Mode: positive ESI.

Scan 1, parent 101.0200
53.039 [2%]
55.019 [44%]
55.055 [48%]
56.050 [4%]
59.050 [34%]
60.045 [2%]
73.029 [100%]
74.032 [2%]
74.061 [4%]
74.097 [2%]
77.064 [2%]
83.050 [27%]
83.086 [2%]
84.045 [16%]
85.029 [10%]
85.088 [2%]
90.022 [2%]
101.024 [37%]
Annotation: Formula: undetermined. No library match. Retention time: 127 s.

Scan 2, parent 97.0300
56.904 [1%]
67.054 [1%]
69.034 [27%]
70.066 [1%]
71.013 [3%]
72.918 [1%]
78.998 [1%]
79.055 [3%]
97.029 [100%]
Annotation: Small ions: 71.013 C3H3O2+, 69.034 C4H5O+. Formula: undetermined. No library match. Retention time: 128 s.

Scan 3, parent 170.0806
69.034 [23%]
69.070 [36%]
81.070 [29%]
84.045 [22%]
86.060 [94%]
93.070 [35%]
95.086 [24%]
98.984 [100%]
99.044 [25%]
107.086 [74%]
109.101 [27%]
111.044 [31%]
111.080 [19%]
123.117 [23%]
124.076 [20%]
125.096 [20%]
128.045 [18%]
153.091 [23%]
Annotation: Ion formula C8H12NO3+; adduct and structure open. Retention time: 129 s.
Fragment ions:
  69.034 = C4H5O+
  69.070 = C5H9+
  81.070 = C6H9+ (loss of C2H3NO3)
  84.045 = C4H6NO+ (loss of C4H6O2)
  86.060 = C4H8NO+ (loss of C4H4O2)
  93.070 = C7H9+ (loss of CH3NO3)
  95.086 = C7H11+ (loss of CHNO3)
  99.044 = C5H7O2+ (loss of C3H5NO)
  111.044 = C6H7O2+ (loss of C2H5NO)
  111.080 = C7H11O+ (loss of CHNO2)
  124.076 = C7H10NO+ (loss of CH2O2)

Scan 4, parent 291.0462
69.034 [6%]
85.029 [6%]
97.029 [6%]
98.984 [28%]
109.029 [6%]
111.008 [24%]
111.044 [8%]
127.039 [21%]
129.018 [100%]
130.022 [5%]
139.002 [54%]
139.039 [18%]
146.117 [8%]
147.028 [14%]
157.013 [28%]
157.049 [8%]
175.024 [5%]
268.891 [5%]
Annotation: Ion C7H16O10P+, likely [M+H]+ of C7H15O10P; structure open. Retention time: 130 s.
Possible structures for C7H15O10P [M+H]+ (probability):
  Sedoheptulose 7-phosphate, O=C(CO)C(O)C(O)C(O)C(O)COP(=O)(O)O 17%
  O=P(O)(O)OCC1OC(O)(CO)C(O)C(O)C1O 7%
  glycero-manno-heptose 7-phosphate, O=P(O)(O)OCC(O)C1OC(O)C(O)C(O)C1O 7%
  O=P(O)(O)OCC1(O)OC(CO)C(O)C(O)C1O 6%
  other 63%
Fragment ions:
  69.034 = C4H5O+
  85.029 = C4H5O2+
  97.029 = C5H5O2+
  98.984 = H4O4P+
  109.029 = C6H5O2+
  111.008 = C5H3O3+
  111.044 = C6H7O2+
  127.039 = C6H7O3+
  129.018 = C5H5O4+
  139.039 = C7H7O3+
  147.028 = C5H7O5+
  157.013 = C6H5O5+
  157.049 = C7H9O4+
  175.024 = C6H7O6+

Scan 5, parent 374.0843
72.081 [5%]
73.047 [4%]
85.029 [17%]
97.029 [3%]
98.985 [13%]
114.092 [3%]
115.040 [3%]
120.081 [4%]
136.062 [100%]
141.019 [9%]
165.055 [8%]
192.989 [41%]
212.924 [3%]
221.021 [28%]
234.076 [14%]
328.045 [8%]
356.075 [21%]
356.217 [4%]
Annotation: Precursor loses H2O to 356.075. Ranked ion formulas (unconfirmed): C12H17N5O7P+ (score 0.63, explains 86%). The first would be C12H16N5O7P as [M+H]+. Under C12H17N5O7P+: assigned ions: 356.075 C12H15N5O6P+, 328.045 C10H11N5O6P+, 221.021 C7H10O6P+, 192.989 C5H6O6P+, 165.055 C9H9O3+, 141.019 C6H5O4+, 136.062 C5H6N5+, 120.081 C8H10N+, 85.029 C4H5O2+, 72.081 C4H10N+. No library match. Retention time: 131 s.

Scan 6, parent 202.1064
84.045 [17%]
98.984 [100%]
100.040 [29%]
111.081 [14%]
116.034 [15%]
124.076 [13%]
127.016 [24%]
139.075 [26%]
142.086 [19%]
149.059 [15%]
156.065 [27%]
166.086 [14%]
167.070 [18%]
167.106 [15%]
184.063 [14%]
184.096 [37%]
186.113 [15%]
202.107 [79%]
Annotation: Ion formula C9H16NO4+; adduct and structure open. Retention time: 131 s.
Possible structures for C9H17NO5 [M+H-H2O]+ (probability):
  pantothenic acid, CC(C)(CO)C(O)C(=O)NCCC(=O)O 16%
  other 84%
Fragment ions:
  84.045 = C4H6NO+
  100.040 = C4H6NO2+
  111.081 = C7H11O+ (loss of C2H5NO3)
  116.034 = C4H6NO3+ (loss of C5H10O)
  124.076 = C7H10NO+ (loss of C2H6O3)
  139.075 = C8H11O2+ (loss of CH5NO2)
  142.086 = C7H12NO2+ (loss of C2H4O2)
  149.059 = C9H9O2+ (loss of 2 H2O + NH3)
  156.065 = C7H10NO3+ (loss of C2H6O)
  166.086 = C9H12NO2+ (loss of 2 H2O)
  167.070 = C9H11O3+ (loss of H2O + NH3)
  184.096 = C9H14NO3+ (loss of H2O)
  202.107 = precursor

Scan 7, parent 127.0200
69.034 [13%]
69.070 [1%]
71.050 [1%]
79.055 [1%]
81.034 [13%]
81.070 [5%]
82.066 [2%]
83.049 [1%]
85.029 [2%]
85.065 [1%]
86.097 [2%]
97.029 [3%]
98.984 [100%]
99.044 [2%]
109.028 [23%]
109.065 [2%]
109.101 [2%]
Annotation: Small ions: 81.034 C5H5O+, 69.034 C4H5O+. Formula: undetermined. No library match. Retention time: 133 s.

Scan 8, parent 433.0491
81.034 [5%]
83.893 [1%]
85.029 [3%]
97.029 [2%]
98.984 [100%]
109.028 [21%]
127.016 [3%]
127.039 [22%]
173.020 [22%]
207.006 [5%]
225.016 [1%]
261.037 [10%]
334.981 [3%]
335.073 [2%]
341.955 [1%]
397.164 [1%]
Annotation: Small ions: 109.028 C6H5O2+, 81.034 C5H5O+. Ranked ion formulas (unconfirmed): C14H19NaO12P+ (score 0.47, explains 92%). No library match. Retention time: 133 s.

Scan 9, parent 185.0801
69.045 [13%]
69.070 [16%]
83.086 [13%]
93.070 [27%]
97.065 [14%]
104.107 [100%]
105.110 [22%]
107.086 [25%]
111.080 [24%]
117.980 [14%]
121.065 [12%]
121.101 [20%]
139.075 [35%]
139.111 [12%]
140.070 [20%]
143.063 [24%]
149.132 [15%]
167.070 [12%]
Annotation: Ion C9H13O4+, likely [M+H]+ of C9H12O4; structure open. Retention time: 133 s.

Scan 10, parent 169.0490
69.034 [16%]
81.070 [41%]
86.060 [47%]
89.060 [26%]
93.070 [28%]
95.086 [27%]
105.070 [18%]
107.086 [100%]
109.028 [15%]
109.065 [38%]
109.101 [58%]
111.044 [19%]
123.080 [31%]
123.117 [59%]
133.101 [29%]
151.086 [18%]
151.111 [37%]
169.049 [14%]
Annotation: Ion C8H9O4+, likely [M+H]+ of C8H8O4; structure open. Much of the strong signal is not assigned to this ion. Retention time: 134 s.

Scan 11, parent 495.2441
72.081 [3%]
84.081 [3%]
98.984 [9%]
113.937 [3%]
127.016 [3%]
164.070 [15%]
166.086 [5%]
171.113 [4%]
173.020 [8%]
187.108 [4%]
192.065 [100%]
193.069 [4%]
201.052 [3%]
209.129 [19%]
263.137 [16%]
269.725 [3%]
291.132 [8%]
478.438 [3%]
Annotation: Tentatively Ustiloxin D, CCC1(C)Oc2cc(ccc2O)C(O)C(NC)C(O)=NC(C(C)C)C(O)=NC1C(=O)NCC(=O)O (C23H34N4O8, [M+H]+). Retention time: 135 s.
Possible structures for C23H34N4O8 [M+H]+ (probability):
  Ustiloxin D, CCC1(C)Oc2cc(ccc2O)C(O)C(NC)C(O)=NC(C(C)C)C(O)=NC1C(=O)NCC(=O)O 68%
  other 32%
Fragment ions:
  164.070 = C9H10NO2+
  166.086 = C9H12NO2+
  173.020 = C5H5N2O5+
  192.065 = C10H10NO3+
  209.129 = C11H17N2O2+
  291.132 = C15H19N2O4+

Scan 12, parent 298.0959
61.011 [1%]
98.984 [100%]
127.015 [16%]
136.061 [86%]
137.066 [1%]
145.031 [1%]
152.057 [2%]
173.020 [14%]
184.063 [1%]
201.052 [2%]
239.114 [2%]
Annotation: Ion formula C11H16N5O3S+; adduct and structure open. Retention time: 138 s.

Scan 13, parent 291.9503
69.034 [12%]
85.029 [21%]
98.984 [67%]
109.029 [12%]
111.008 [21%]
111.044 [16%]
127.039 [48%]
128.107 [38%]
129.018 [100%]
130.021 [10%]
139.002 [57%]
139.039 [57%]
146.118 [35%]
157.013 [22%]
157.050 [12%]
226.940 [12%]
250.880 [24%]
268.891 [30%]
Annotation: Small ions: 111.008 C5H3O3+, 85.029 C4H5O2+, 69.034 C4H5O+. Formula: undetermined. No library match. Retention time: 139 s.

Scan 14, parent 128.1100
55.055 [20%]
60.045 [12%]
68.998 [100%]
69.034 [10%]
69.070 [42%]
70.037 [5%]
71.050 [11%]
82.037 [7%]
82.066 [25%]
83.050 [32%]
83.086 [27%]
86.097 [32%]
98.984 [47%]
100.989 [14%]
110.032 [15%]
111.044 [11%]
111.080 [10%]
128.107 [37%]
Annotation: Formula: undetermined. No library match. Retention time: 139 s.

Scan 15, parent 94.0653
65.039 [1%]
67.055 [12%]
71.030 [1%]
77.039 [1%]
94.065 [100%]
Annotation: Ion formula probably C6H8N+. Retention time: 139 s.
Fragment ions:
  65.039 = C5H5+ (loss of CH3N)
  67.055 = C5H7+ (loss of HCN)
  77.039 = C6H5+ (loss of NH3)
  94.065 = precursor

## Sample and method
Organisms in the study include: Bacteria, Fungi
MS platform: Q Exactive Plus
Study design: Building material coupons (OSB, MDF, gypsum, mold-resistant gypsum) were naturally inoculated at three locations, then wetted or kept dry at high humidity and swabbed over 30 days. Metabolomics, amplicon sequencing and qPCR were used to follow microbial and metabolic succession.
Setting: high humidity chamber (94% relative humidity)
Material: building material coupon swab
Title: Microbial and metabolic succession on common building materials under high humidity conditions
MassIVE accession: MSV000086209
